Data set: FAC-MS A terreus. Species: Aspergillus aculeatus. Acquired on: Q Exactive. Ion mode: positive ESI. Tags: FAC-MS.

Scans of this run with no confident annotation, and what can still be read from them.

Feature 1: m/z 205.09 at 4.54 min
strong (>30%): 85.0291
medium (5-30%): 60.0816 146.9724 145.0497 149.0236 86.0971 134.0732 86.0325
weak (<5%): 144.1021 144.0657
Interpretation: Ion formula probably C8H14NO5+. The selected precursor is its M+1 isotope peak.

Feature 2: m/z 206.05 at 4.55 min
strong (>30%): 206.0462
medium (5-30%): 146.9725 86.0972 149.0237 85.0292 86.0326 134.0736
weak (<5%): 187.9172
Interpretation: Low-mass fragments fit 86.0972 C5H12N+, 85.0292 C4H5O2+. Commonly read as 86.0972 (leucine or isoleucine immonium), though other structures fit.

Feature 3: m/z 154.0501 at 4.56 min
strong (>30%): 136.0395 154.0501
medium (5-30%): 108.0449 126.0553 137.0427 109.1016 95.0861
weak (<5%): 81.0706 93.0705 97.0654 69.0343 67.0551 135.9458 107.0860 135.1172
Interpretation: Low-mass fragments fit 126.0553 C6H8NO2+, 108.0449 C6H6NO+. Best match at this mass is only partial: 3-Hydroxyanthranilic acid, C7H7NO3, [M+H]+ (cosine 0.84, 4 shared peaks).

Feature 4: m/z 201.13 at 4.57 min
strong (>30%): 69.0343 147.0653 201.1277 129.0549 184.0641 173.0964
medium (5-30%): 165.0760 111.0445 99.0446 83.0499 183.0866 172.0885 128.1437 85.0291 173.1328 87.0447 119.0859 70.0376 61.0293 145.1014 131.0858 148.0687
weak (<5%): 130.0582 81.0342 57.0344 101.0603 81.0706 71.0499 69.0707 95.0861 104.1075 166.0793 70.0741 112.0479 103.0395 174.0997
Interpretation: Low-mass fragments fit 128.1437 C8H18N+, 83.0499 C5H7O+, 69.0343 C4H5O+.

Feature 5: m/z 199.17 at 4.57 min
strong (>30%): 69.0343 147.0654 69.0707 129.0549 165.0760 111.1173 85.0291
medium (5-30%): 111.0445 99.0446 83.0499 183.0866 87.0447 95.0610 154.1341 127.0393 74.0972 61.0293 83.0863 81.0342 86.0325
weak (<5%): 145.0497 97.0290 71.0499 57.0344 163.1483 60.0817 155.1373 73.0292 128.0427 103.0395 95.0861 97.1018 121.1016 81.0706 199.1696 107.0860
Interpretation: Low-mass fragments fit 154.1341 C8H16N3+, 111.1173 C8H15+, 99.0446 C5H7O2+, 87.0447 C4H7O2+, 85.0291 C4H5O2+, 83.0863 C6H11+, 83.0499 C5H7O+, 69.0707 C5H9+, 69.0343 C4H5O+, 61.0293 C2H5O2+. Commonly read as 85.0291 (the acylcarnitine marker), though other structures fit.

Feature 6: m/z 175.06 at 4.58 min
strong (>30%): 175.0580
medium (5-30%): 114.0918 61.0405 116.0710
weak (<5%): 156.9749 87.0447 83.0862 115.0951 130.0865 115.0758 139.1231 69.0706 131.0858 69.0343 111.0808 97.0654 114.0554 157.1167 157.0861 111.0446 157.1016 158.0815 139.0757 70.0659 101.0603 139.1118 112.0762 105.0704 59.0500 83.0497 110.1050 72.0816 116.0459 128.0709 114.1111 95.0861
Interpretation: Low-mass fragments fit 115.0758 C6H11O2+, 114.0554 C5H8NO2+, 112.0762 C6H10NO+, 111.0446 C6H7O2+, 105.0704 C8H9+, 101.0603 C5H9O2+, 97.0654 C6H9O+, 87.0447 C4H7O2+, 83.0497 C5H7O+, 70.0659 C4H8N+, 69.0706 C5H9+, 69.0343 C4H5O+, 59.0500 C3H7O+. Commonly read as 70.0659 (proline immonium), though other structures fit.

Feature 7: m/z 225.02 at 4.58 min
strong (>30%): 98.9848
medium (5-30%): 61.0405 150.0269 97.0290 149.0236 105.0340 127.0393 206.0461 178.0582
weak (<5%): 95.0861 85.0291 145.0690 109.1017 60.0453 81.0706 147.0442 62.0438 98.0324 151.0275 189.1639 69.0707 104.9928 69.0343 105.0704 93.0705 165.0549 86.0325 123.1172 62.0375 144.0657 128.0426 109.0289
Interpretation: Low-mass fragments fit 127.0393 C6H7O3+.

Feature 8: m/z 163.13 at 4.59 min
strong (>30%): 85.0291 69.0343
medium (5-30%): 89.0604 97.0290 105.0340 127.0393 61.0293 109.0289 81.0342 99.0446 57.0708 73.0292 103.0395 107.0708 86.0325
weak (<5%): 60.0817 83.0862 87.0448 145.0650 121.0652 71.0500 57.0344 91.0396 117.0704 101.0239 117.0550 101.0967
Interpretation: Not annotated.

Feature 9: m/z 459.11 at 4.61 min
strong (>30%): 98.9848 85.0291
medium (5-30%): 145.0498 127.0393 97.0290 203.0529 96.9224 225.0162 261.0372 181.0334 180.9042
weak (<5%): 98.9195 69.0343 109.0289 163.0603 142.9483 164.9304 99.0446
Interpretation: Low-mass fragments fit 127.0393 C6H7O3+, 97.0290 C5H5O2+, 85.0291 C4H5O2+.

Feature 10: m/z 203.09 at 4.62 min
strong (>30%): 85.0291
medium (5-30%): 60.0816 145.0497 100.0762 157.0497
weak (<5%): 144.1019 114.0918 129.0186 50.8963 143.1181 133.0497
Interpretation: Low-mass fragments fit 100.0762 C5H10NO+, 60.0816 C3H10N+.

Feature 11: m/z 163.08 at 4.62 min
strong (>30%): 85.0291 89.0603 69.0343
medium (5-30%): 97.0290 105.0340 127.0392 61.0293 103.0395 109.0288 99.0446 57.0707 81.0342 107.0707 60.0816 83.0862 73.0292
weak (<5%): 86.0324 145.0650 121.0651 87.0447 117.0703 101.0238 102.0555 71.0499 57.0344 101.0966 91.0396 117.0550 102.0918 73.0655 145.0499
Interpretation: Low-mass fragments fit 89.0603 C4H9O2+, 83.0862 C6H11+, 73.0292 C3H5O2+, 61.0293 C2H5O2+, 57.0707 C4H9+. Commonly read as 89.0603 (polyethylene glycol unit), though other structures fit.

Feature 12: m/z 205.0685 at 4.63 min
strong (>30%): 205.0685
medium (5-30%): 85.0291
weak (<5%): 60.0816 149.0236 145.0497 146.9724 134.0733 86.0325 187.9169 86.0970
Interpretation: Not annotated.

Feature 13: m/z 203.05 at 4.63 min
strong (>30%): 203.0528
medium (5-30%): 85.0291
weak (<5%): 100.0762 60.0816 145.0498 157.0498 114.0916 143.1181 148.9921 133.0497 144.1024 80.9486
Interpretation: Low-mass fragments fit 100.0762 C5H10NO+, 85.0291 C4H5O2+, 60.0816 C3H10N+. Commonly read as 85.0291 (the acylcarnitine marker), though other structures fit.

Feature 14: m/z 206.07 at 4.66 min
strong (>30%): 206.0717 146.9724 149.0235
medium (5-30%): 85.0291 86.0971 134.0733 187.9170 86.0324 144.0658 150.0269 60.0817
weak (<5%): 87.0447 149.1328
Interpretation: Low-mass fragments fit 87.0447 C4H7O2+, 86.0971 C5H12N+, 85.0291 C4H5O2+, 60.0817 C3H10N+. Commonly read as 86.0971 (leucine or isoleucine immonium), 85.0291 (the acylcarnitine marker), though other structures fit.

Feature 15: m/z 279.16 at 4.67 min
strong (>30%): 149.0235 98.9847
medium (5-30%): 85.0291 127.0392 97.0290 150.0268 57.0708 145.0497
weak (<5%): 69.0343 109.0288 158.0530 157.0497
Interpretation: Low-mass fragments fit 97.0290 C5H5O2+, 85.0291 C4H5O2+, 57.0708 C4H9+.

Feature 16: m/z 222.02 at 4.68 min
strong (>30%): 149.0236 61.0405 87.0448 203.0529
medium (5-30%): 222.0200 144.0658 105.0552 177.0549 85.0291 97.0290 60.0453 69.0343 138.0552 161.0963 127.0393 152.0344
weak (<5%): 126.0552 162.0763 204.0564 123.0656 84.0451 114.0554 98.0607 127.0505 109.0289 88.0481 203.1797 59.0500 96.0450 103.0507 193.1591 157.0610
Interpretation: Low-mass fragments fit 87.0448 C4H7O2+, 85.0291 C4H5O2+, 69.0343 C4H5O+, 60.0453 C2H6NO+.
